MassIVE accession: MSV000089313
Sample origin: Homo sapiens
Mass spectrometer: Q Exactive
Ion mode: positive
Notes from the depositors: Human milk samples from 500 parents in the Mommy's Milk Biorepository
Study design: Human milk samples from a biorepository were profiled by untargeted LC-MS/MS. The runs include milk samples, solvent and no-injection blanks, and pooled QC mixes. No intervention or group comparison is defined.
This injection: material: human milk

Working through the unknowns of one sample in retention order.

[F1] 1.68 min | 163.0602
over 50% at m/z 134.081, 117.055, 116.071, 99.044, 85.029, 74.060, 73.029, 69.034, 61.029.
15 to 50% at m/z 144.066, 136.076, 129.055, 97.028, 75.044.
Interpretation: The ion is C6H11O5+.

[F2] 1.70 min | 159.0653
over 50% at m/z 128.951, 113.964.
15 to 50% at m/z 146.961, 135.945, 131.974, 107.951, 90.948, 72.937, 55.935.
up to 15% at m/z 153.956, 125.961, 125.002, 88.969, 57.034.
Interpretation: Ion formula probably C7H11O4+. May be an in-source fragment. Some main peaks are unassigned, so the spectrum may be mixed.

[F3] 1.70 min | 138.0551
over 50% at m/z 138.055 [C7H8NO2+ (precursor)], 121.076, 111.968, 110.060 [C6H8NO+ loss of CO], 83.049 [C5H7O+ loss of C2HNO], 82.065 [C5H8N+ loss of C2O2], 67.055 [C5H7+ loss of C2HNO2].
15 to 50% at m/z 129.979, 122.060, 109.076, 96.044 [C5H6NO+ loss of C2H2O], 95.049 [C6H7O+ loss of HNCO], 94.065 [C6H8N+ loss of CO2], 70.942.
Interpretation: The ion is C7H8NO2+.
